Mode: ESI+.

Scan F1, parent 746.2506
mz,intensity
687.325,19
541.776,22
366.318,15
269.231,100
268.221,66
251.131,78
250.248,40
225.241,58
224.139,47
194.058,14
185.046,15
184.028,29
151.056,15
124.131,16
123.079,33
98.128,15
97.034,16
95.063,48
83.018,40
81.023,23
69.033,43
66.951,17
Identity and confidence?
No confident match or formula. tR 1177 s.

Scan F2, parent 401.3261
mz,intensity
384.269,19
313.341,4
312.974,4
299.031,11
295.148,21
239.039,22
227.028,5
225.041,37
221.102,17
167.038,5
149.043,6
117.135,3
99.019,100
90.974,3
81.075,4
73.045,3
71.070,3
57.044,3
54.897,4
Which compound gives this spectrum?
Ion formula C23H45O5+; adduct and structure open. This scan alone may not settle the call. Much of the strong signal is not assigned to this ion. tR 1176 s.

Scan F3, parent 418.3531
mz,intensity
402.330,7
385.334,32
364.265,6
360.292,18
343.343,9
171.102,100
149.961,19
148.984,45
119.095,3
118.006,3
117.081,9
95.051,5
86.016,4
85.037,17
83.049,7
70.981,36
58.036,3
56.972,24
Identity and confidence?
Best ion formula, uncertain: C23H48NO5+. This scan alone may not settle the call. tR 1178 s.

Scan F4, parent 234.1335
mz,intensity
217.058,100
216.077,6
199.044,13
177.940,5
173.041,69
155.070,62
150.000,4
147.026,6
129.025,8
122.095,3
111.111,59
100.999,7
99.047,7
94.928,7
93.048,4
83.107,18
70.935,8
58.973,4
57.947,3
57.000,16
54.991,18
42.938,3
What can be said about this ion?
Best ion formula, uncertain: C10H20NO5+. Much of the strong signal is not assigned to this ion. tR 1177 s.

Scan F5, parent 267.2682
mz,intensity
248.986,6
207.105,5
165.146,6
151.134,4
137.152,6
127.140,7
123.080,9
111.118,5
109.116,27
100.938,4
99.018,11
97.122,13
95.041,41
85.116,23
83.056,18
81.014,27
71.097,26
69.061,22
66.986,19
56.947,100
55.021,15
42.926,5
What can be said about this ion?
Ion formula C18H35O+; adduct and structure open. This scan alone may not settle the call. Much of the strong signal is not assigned to this ion. tR 1176 s.

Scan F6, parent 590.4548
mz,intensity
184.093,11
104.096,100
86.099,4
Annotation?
Best ion formula, uncertain: C32H65NO6P+. This scan alone may not settle the call. Much of the strong signal is not assigned to this ion. tR 1177 s.

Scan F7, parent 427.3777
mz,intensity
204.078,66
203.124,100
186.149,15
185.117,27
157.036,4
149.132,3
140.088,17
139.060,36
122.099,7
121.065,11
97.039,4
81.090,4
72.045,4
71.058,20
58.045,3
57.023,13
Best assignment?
Ion formula C26H51O4+; adduct and structure open. This scan alone may not settle the call. Much of the strong signal is not assigned to this ion. tR 1177 s.

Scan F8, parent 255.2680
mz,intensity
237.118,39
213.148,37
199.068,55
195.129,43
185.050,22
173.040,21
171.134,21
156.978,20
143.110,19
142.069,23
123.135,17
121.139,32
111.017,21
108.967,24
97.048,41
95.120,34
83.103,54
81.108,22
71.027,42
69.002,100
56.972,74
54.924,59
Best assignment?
Ion formula C17H35O+; adduct and structure open. This scan alone may not settle the call. Much of the strong signal is not assigned to this ion. tR 1175 s.

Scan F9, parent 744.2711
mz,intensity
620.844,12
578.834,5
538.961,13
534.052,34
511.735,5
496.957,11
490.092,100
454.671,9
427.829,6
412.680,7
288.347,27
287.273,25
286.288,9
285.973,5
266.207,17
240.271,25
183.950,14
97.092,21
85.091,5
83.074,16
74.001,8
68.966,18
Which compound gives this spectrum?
Best ion formula, uncertain: C33H46NO18+. This scan alone may not settle the call. tR 1174 s.

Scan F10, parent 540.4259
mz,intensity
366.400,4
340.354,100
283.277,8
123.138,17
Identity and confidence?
Ion formula C31H58NO6+; adduct and structure open. This scan alone may not settle the call. tR 1174 s.

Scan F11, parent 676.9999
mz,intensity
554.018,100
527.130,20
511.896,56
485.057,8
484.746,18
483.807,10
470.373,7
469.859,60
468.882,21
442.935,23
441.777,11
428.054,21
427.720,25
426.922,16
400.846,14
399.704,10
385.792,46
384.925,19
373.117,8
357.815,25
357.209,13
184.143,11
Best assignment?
Likely inorganic or metal-containing ion. tR 1175 s.

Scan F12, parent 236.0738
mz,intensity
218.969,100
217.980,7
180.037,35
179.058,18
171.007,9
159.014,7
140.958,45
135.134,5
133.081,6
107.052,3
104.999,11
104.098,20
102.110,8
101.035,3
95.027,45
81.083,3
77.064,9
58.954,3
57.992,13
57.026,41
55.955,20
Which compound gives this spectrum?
Best ion formula, uncertain: C12H14NO2S+. This scan alone may not settle the call. Much of the strong signal is not assigned to this ion. tR 1174 s.

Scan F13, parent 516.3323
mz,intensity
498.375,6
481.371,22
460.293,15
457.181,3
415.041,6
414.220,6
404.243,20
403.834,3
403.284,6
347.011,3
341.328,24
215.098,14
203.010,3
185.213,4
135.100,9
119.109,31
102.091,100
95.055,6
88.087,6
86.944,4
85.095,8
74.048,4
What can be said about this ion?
No confident match or formula. tR 1177 s.

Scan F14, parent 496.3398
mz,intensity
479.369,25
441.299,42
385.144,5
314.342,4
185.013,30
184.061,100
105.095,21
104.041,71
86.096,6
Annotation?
Best ion formula, uncertain: C24H51NO7P+. This scan alone may not settle the call. Much of the strong signal is not assigned to this ion. tR 1176 s.

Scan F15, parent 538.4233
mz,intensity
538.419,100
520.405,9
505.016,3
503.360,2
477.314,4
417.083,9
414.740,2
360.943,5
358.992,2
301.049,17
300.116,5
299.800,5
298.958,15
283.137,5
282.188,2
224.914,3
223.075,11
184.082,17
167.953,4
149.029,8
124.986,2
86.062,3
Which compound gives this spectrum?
Best ion formula, uncertain: C28H61NO6P+. This scan alone may not settle the call. tR 1175 s.

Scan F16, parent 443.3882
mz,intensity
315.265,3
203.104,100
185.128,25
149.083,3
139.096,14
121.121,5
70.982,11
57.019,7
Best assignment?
Best ion formula, uncertain: C30H51O2+. This scan alone may not settle the call. Much of the strong signal is not assigned to this ion. tR 1175 s.

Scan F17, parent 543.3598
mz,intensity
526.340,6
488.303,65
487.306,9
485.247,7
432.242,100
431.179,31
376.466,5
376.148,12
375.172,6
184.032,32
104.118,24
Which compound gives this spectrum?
Ion C33H52O4P+, likely [M+H]+ of C33H51O4P; structure open. This scan alone may not settle the call. tR 1175 s.
Candidates for C33H51O4P [M+H]+, with the chance of each: CCC(C)OP1(=O)Oc2c(cc(C(C)(C)C)cc2C(C)(C)C)Cc2cc(C(C)(C)C)cc(C(C)(C)C)c2O1 11% | other 89%
Annotated peaks: 488.303: C29H45O4P+• | 432.242: C25H37O4P+• | 375.172: C21H28O4P+

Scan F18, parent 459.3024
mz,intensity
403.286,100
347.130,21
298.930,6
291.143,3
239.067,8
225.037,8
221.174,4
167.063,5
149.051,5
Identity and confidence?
Best ion formula, uncertain: C28H44O3P+. This scan alone may not settle the call. Much of the strong signal is not assigned to this ion. tR 1177 s.

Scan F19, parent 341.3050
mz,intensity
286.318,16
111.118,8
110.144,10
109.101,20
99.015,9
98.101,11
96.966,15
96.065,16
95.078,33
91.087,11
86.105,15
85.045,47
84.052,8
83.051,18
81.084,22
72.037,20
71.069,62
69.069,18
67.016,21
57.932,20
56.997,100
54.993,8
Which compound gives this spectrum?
Best ion formula, uncertain: C21H41O3+. Much of the strong signal is not assigned to this ion. tR 1177 s.

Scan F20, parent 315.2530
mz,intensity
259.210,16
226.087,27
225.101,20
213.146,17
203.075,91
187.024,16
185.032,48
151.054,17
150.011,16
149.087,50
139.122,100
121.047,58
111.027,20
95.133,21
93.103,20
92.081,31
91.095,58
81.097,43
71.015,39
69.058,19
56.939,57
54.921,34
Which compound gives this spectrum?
Unknown. tR 1177 s.

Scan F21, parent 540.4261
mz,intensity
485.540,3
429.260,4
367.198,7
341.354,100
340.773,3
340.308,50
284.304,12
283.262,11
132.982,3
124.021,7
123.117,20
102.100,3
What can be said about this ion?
Best ion formula, uncertain: C31H58NO6+. Much of the strong signal is not assigned to this ion. tR 1176 s.

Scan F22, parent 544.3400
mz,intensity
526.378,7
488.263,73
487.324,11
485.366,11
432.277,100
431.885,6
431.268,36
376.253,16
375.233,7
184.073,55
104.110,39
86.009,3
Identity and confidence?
Ion C28H51NO7P+, likely [M+H]+ of C28H50NO7P; structure open. tR 1176 s.

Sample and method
Species: Homo sapiens
MS platform: Orbitrap Eclipse
Run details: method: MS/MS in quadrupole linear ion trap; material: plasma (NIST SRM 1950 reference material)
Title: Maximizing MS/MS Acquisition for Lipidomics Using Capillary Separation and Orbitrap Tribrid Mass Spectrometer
Tags: lipidomics, nanoLC, tribrid instrument
Accession: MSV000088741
